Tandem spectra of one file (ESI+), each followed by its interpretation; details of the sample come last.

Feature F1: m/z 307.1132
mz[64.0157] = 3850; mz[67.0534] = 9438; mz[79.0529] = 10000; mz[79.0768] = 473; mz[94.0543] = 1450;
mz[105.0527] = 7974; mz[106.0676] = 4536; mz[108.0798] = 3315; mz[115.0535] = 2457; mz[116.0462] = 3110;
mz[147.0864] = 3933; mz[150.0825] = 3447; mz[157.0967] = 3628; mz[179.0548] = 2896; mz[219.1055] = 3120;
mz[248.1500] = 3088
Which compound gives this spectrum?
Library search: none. Tentative formulas, best first: C12H23N2O3S2+ (score 0.12, explains 82%). Low-mass fragments fit 105.0527 C4H9O3+. tR 1.1 min.

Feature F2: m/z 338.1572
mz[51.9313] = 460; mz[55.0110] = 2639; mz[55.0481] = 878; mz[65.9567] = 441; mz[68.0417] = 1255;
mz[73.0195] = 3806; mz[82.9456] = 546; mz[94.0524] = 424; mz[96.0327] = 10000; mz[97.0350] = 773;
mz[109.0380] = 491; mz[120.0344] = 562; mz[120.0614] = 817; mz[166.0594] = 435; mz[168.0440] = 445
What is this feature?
Tentative composition C17H24NO6+. A better scan would help confirm this. Much of the strong signal is not assigned to this ion. tR 1.2 min.

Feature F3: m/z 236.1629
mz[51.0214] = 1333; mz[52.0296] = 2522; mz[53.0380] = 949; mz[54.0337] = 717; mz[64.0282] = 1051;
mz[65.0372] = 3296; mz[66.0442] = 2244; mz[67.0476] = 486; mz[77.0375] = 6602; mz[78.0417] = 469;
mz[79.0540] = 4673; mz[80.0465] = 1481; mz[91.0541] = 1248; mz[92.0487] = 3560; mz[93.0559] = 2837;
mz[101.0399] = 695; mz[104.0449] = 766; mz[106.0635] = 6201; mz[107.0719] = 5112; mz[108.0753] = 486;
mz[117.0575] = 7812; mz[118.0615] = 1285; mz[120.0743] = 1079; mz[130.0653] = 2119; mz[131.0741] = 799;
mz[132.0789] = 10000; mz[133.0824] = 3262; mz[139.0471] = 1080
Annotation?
Likely formula C14H21NO2 ([M+H]+, ion C14H22NO2+). tR 1.3 min.
Peak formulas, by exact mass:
  132.0789 C9H10N+
  106.0635 C7H8N+
  101.0399 C8H5+
  92.0487 C6H6N+
  91.0541 C7H7+
  79.0540 C6H7+
  77.0375 C6H5+
  65.0372 C5H5+
  53.0380 C4H5+
  51.0214 C4H3+

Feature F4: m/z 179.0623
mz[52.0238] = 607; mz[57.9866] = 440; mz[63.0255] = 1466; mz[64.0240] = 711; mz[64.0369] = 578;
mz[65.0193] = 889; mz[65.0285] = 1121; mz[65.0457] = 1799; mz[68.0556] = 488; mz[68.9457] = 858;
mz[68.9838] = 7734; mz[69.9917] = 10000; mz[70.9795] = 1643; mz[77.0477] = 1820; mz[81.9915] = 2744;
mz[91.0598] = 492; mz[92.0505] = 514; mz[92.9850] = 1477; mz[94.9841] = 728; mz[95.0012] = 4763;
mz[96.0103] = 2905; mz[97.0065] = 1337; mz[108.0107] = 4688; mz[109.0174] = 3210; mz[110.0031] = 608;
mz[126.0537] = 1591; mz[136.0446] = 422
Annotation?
Tentative composition C9H11N2S+. A better scan would help confirm this. Much of the strong signal is not assigned to this ion. tR 1.3 min.

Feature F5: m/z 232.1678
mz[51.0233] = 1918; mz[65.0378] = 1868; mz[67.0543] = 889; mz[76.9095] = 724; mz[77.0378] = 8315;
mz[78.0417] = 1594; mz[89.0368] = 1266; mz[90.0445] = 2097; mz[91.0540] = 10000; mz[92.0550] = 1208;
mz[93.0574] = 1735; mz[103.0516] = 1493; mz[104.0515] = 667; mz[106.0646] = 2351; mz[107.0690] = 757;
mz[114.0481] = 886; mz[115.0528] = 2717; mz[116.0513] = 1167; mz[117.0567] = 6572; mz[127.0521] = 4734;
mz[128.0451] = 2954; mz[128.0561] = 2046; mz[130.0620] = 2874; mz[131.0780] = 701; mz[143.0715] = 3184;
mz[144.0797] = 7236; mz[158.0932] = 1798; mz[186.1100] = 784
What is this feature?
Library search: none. Tentative formulas, best first: C15H22NO+ (score 0.68, explains 66%). The first would be C15H21NO as [M+H]+. Under C15H22NO+: assigned ions: 144.0797 C10H10N+, 115.0528 C9H7+, 106.0646 C7H8N+, 91.0540 C7H7+, 89.0368 C7H5+, 77.0378 C6H5+, 67.0543 C5H7+, 65.0378 C5H5+, 51.0233 C4H3+. tR 1.4 min.

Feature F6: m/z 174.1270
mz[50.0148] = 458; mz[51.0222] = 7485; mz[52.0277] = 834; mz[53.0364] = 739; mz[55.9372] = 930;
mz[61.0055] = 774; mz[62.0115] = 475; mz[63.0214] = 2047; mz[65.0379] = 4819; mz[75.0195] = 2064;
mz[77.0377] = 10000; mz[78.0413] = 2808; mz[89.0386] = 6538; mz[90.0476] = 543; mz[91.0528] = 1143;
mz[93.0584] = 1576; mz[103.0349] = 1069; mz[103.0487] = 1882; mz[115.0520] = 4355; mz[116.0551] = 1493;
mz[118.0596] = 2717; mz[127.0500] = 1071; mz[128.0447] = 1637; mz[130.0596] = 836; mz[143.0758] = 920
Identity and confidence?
Likely formula C12H15N ([M+H]+, ion C12H16N+). A better scan would help confirm this. tR 1.4 min.
Possible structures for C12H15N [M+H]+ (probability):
  0.25 MPTP, CN1CC=C(c2ccccc2)CC1
  0.09 6-phenylhexa-2,3-dien-1-amine, NCC=C=CCCc1ccccc1
  0.05 2,2,4-Trimethyl-1,2-dihydroquinoline, CC1=CC(C)(C)Nc2ccccc21
  0.61 other
Peak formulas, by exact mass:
  91.0528 C7H7+ (C5H9N lost)
  89.0386 C7H5+ (C5H11N lost)
  77.0377 C6H5+ (C6H11N lost)
  65.0379 C5H5+
  63.0214 C5H3+
  51.0222 C4H3+

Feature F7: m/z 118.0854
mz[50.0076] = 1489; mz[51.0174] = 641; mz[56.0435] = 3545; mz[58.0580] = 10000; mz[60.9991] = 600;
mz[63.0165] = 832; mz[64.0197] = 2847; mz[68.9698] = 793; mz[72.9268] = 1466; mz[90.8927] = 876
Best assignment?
Tentative composition C5H12NO2+. Much of the strong signal is not assigned to this ion. tR 1.4 min.

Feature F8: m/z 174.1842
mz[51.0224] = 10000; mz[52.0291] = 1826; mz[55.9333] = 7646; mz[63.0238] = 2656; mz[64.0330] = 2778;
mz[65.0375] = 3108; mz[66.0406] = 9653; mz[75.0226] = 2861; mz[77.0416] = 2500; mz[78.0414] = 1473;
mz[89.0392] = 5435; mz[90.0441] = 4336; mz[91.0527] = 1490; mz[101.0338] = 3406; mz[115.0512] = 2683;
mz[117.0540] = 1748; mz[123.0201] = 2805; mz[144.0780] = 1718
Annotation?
Tentative composition C10H24NO+. A better scan would help confirm this. Much of the strong signal is not assigned to this ion. tR 1.4 min.

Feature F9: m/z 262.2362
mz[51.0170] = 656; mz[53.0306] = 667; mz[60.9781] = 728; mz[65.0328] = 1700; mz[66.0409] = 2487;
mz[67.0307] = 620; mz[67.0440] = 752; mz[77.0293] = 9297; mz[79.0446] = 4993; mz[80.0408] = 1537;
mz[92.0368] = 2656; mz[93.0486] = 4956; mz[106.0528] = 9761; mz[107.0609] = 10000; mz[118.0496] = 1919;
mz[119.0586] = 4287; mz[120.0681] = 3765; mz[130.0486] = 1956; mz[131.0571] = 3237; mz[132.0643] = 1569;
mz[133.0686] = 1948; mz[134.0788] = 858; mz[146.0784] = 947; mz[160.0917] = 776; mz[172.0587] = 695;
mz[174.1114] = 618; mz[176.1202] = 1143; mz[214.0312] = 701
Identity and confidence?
Tentative composition C14H32NO3+. A better scan would help confirm this. Much of the strong signal is not assigned to this ion. tR 1.4 min.

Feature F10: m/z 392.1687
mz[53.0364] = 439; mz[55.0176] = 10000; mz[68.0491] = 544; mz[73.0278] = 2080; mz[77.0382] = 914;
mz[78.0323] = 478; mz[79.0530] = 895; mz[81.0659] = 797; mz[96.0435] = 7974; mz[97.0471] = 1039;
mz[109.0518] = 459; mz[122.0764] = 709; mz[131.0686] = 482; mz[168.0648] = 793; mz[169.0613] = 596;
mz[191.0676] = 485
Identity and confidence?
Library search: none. Formula: undetermined. Low-mass fragments fit 73.0278 C3H5O2+, 55.0176 C3H3O+. tR 1.6 min.

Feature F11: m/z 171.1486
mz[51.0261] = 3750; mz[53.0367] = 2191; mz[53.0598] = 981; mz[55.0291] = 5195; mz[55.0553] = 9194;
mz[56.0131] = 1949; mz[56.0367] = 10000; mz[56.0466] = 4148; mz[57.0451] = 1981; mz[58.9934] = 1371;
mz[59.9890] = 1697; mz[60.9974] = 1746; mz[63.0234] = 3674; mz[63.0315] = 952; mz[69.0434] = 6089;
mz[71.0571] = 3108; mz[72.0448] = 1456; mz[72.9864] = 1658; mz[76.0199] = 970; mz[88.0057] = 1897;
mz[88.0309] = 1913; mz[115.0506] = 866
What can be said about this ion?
Likely formula C9H18N2O ([M+H]+, ion C9H19N2O+). A better scan would help confirm this. tR 1.6 min.
Peak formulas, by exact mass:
  72.0448 C3H6NO+ (C6H13N lost)
  69.0434 C3H5N2+
  63.0234 C5H3+
  57.0451 C2H5N2+
  56.0131 C2H2NO+
  55.0553 C4H7+
  55.0291 C2H3N2+

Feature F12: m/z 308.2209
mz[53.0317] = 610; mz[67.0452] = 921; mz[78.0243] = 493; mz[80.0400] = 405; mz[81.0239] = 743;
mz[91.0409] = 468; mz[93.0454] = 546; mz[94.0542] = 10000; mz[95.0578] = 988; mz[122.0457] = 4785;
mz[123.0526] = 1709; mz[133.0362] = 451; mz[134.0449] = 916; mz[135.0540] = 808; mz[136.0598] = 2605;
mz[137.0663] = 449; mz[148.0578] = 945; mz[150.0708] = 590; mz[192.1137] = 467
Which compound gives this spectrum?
Ion formula C18H30NO3+; adduct and structure open. A better scan would help confirm this. Much of the strong signal is not assigned to this ion. tR 1.6 min.

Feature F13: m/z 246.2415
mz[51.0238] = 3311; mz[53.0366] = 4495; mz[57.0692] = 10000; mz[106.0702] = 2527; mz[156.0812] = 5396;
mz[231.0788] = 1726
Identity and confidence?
Tentative composition C14H32NO2+. Much of the strong signal is not assigned to this ion. tR 1.7 min.

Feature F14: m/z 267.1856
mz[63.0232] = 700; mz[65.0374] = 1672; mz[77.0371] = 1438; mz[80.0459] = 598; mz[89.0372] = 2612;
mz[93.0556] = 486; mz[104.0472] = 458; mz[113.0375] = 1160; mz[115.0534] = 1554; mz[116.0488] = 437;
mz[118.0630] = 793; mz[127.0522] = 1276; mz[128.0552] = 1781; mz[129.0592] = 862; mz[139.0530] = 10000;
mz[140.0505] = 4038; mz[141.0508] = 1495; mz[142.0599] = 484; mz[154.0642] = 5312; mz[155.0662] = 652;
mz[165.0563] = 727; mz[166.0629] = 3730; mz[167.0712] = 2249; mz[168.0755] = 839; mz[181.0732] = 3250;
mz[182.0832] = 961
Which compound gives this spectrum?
Likely calcium adduct ion: CaC14H29NO+. tR 1.8 min.

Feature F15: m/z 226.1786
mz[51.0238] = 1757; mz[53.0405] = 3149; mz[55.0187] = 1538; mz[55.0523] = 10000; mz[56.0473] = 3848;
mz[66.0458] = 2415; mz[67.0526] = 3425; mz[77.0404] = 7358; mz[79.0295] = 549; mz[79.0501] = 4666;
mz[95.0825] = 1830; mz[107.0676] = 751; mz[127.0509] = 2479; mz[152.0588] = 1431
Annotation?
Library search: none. Formula: undetermined. tR 1.8 min.

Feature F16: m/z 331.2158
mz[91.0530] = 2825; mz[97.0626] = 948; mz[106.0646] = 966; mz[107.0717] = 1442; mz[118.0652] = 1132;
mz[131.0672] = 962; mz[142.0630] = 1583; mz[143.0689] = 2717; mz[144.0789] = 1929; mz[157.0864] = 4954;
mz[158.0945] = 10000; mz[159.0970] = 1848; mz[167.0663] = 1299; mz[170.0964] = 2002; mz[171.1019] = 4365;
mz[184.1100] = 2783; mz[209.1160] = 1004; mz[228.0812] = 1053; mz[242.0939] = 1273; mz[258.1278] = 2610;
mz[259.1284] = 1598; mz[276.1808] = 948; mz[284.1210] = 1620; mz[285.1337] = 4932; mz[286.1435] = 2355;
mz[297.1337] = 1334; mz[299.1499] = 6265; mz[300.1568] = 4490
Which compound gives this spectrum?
[M]+ of C23H27N2; best candidate, uncertain: CN1C(=CC2=[N+](C)c3ccccc3C2(C)C)C(C)(C)c2ccccc21. Much of the strong signal is not assigned to this ion. tR 1.9 min.

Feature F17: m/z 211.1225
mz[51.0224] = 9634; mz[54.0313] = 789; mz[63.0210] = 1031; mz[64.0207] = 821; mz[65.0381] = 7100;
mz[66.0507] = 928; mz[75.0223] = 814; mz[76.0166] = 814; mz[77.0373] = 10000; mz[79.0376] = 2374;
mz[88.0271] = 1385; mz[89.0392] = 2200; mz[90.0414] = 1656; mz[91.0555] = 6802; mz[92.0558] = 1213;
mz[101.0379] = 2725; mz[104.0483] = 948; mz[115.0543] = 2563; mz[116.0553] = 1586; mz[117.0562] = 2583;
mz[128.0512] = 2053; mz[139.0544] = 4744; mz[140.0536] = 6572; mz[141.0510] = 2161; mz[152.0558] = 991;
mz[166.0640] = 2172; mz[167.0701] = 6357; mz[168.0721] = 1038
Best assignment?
Likely formula C14H14N2 ([M+H]+, ion C14H15N2+). tR 1.9 min.
Possible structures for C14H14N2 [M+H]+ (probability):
  0.07 N,N-diphenylaziridin-1-amine, c1ccc(N(c2ccccc2)N2CC2)cc1
  0.05 2-ethenyl-1,1-diphenylhydrazine, C=CNN(c1ccccc1)c1ccccc1
  0.88 other
Peak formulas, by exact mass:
  166.0640 C12H8N+ (C2H7N lost)
  139.0544 C11H7+ (C3H8N2 lost)
  115.0543 C9H7+ (C5H8N2 lost)
  104.0483 C7H6N+
  101.0379 C8H5+
  91.0555 C7H7+
  89.0392 C7H5+
  77.0373 C6H5+
  65.0381 C5H5+
  51.0224 C4H3+

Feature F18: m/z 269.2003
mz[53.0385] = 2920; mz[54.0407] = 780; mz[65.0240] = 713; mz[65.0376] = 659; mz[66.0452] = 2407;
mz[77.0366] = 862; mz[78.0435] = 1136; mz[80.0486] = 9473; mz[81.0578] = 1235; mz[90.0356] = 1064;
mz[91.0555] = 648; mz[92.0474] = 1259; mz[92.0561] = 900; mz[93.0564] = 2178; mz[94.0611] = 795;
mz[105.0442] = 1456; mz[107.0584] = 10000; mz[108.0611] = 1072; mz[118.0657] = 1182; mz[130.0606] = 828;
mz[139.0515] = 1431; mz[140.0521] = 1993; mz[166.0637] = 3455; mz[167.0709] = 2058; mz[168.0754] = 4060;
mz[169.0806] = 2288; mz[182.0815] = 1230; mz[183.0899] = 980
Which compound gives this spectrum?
Likely 6PPD, CC(C)CC(C)Nc1ccc(Nc2ccccc2)cc1 (C18H24N2, [M+H]+). Likely class: Organonitrogen compounds. tR 1.9 min.
Possible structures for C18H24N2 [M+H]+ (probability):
  0.87 6PPD, CC(C)CC(C)Nc1ccc(Nc2ccccc2)cc1
  0.04 4-N-hexan-2-yl-1-N-phenylbenzene-1,4-diamine, CCCCC(C)Nc1ccc(Nc2ccccc2)cc1
  0.09 other
Peak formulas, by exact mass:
  183.0899 C12H11N2+ (C6H14 lost)
  118.0657 C8H8N+
  107.0584 C6H7N2+
  105.0442 C6H5N2+
  91.0555 C7H7+
  80.0486 C5H6N+
  65.0376 C5H5+
  53.0385 C4H5+

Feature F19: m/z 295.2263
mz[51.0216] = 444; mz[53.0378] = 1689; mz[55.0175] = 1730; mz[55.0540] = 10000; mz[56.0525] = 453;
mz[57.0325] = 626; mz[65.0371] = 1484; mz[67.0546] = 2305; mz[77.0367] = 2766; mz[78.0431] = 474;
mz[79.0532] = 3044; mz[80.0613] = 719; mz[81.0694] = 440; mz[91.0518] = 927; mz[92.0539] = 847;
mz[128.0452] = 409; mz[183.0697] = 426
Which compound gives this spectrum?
Likely formula C18H30O3 ([M+H]+, ion C18H31O3+). tR 1.9 min.
Peak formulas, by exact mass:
  81.0694 C6H9+
  79.0532 C6H7+
  77.0367 C6H5+
  67.0546 C5H7+
  65.0371 C5H5+
  57.0325 C3H5O+
  55.0540 C4H7+
  55.0175 C3H3O+
  53.0378 C4H5+
  51.0216 C4H3+

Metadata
Species: Antarctic bacteria
Acquired on: Agilent QTOF
Study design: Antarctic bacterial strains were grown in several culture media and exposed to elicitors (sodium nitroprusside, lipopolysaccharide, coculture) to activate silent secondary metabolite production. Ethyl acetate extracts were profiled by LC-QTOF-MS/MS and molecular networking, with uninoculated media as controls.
Treatment: lipopolysaccharide (LPS)
Medium: ISP4
Project: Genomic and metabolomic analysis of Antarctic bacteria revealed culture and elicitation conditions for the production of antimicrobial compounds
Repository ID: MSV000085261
